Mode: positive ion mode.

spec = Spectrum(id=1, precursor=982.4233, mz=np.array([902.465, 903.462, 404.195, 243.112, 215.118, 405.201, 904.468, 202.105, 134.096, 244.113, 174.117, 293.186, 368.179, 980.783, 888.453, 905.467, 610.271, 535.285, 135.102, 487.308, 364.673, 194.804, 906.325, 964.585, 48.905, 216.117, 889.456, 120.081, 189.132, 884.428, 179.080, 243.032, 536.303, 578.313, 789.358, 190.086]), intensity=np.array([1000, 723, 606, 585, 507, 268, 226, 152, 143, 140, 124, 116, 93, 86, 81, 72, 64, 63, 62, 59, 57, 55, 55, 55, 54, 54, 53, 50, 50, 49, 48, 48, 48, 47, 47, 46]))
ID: Ion formula probably C47H64N7O14S+. Another ion of the same compound would help confirm this. Estimated probability 0.58. It comes off at 188 s.
Peak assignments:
  902.465 C47H64N7O11+ loss of SO3
  888.453 C46H62N7O11+ loss of CH2O3S
  216.117 C9H18N3OS+
  215.118 C13H15N2O+
  134.096 C9H12N+
  120.081 C8H10N+

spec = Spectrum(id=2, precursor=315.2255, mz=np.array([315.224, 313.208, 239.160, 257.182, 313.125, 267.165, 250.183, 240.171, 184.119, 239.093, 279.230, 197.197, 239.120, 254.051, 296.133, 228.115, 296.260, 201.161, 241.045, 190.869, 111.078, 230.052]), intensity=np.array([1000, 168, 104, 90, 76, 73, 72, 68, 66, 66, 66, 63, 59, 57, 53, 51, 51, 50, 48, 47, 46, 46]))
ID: Ion formula probably C14H32N2NaO4+. Another ion of the same compound would help confirm this. It comes off at 259 s.

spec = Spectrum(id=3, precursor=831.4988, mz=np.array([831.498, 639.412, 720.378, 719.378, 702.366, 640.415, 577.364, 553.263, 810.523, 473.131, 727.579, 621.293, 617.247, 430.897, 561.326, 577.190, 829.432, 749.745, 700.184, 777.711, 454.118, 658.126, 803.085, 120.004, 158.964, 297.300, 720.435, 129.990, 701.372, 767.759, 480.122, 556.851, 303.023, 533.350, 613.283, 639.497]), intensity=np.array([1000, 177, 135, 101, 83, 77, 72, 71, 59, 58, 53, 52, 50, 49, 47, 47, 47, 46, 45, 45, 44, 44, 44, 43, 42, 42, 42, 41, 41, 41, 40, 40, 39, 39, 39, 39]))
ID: Ion formula probably C48H73NaO8P+. Another ion of the same compound would help confirm this. It comes off at 499 s.

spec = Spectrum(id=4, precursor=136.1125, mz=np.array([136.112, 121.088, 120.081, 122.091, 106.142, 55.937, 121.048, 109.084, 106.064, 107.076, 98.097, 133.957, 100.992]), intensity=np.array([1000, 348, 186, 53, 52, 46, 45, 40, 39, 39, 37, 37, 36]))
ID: Ion formula probably C9H14N+. A better scan would help confirm this. Estimated probability 0.86. It comes off at 695 s.
Peak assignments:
  136.112 C9H14N+ precursor
  120.081 C8H10N+ loss of CH4
  106.064 C7H8N+ loss of C2H6
  98.097 C6H12N+ loss of C3H2

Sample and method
Source: Cyanobacteria
Mass spectrometer: maXis
Preparation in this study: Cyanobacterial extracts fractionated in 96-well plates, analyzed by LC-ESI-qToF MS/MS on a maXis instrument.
This injection: method: LC-ESI-qToF MS/MS, maXis
Title: Cyanobacteria
Repository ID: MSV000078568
